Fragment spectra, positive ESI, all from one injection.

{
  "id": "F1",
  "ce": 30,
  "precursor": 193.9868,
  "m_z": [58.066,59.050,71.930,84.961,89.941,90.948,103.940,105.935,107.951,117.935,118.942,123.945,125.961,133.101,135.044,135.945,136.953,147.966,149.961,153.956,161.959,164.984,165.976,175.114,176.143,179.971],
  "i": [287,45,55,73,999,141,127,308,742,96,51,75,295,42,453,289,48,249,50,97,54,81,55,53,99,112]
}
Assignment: Reads as inorganic or metal-containing ion. (p = 0.80) The spectrum may be mixed. Eluted at 1726 s.

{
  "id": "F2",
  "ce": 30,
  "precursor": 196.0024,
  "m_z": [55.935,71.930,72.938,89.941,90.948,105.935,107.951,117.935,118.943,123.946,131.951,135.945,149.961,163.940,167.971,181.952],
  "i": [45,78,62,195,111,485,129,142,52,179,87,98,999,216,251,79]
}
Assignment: Reads as inorganic or metal-containing ion. (p = 0.80). Eluted at 1726 s.

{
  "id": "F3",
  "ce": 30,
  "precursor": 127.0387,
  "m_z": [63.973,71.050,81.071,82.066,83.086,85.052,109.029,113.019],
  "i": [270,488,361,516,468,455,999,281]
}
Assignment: Ion formula probably C6H7O3+. Eluted at 1729 s.

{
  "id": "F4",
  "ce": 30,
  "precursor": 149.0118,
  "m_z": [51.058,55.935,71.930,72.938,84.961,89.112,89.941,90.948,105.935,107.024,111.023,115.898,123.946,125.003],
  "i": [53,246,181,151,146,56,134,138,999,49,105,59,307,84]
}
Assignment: Reads as inorganic or metal-containing ion. (p = 0.80). Eluted at 1732 s.

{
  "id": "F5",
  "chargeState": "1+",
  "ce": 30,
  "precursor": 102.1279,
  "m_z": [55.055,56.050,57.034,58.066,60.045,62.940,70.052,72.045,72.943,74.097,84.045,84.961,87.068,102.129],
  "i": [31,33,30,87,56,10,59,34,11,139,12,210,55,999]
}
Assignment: Ion formula probably C6H16N+. Eluted at 1733 s.

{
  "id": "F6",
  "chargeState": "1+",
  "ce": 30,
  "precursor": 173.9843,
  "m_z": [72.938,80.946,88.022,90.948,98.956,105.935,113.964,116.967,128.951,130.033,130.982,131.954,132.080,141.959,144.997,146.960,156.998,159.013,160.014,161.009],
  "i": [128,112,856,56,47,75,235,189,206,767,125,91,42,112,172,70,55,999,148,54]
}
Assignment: Reads as inorganic or metal-containing ion. (p = 0.80). Eluted at 1736 s.

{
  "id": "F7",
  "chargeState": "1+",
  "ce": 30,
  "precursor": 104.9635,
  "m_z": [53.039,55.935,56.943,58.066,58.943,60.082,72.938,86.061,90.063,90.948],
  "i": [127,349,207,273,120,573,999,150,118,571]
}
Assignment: Probably not a sample metabolite as such: iron adduct ion, FeCH5O2+. (p = 0.97). Eluted at 1736 s.

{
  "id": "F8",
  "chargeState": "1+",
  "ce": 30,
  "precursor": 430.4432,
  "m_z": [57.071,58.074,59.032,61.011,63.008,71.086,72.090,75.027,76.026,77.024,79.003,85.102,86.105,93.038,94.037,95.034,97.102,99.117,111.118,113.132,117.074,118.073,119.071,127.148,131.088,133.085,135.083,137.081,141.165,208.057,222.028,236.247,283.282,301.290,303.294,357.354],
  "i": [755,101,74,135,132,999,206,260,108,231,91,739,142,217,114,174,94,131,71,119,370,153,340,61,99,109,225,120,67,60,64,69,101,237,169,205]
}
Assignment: Low-mass fragments fit 141.165 C10H21+, 137.081 C5H13O4+, 119.071 C5H11O3+, 111.118 C8H15+, 99.117 C7H15+, 97.102 C7H13+, 85.102 C6H13+, 77.024 C2H5O3+. Eluted at 1737 s.

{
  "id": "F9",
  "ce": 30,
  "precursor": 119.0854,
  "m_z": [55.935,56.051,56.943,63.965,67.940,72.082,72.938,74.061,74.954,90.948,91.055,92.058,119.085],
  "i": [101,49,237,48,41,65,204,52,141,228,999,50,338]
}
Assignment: Neutral losses: C2H4 to 91.055. Eluted at 1737 s.

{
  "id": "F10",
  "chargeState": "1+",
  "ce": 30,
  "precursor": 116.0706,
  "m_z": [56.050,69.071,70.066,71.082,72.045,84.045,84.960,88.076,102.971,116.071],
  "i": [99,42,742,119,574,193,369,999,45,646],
  "annotation": ["C3H6N+ loss of C2H4O2","","C4H8N+ loss of CH2O2","","C3H6NO+ loss of C2H4O","C4H6NO+ loss of CH4O","","C4H10NO+ loss of CO","","precursor"]
}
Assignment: Likely formula C5H9NO2 ([M+H]+, ion C5H10NO2+). (p = 0.76). Eluted at 1738 s.

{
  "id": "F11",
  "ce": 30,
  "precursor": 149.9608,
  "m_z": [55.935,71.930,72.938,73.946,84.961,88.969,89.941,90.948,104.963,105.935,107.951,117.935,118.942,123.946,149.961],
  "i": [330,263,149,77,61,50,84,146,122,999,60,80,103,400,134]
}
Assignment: Reads as inorganic or metal-containing ion. (p = 0.80). Eluted at 1738 s.

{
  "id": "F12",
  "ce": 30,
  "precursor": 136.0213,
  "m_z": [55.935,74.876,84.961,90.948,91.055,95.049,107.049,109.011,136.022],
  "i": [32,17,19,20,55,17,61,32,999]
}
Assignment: Ion formula probably C7H6NS+. Eluted at 1738 s.

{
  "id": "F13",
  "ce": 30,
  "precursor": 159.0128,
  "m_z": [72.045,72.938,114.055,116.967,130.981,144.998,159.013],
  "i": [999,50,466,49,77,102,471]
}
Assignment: Reads as inorganic or metal-containing ion. This scan alone may not settle the call. (p = 0.78). Eluted at 1738 s.

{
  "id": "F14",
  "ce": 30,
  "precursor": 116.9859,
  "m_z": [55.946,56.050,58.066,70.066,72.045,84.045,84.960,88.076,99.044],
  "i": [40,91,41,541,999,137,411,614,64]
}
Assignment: Neutral losses: CH4O to 84.960. Eluted at 1738 s.

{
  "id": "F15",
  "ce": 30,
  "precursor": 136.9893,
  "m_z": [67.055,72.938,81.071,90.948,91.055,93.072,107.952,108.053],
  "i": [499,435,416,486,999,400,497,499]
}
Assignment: Reads as inorganic or metal-containing ion. This scan alone may not settle the call. (p = 0.78). Eluted at 1738 s.

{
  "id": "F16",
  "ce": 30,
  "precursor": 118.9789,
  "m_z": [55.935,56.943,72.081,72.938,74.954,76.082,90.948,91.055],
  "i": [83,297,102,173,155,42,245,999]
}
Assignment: Reads as inorganic or metal-containing ion. (p = 0.80) The spectrum may be mixed. Eluted at 1739 s.

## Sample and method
Organism or sample type: Homo sapiens
Acquired on: Agilent 6545 QTOF
Genotype: KDM2B knockdown (shKDM2B)
Extract: 80% methanol
Strain: MDA-MB-231
Material: breast cancer cells
This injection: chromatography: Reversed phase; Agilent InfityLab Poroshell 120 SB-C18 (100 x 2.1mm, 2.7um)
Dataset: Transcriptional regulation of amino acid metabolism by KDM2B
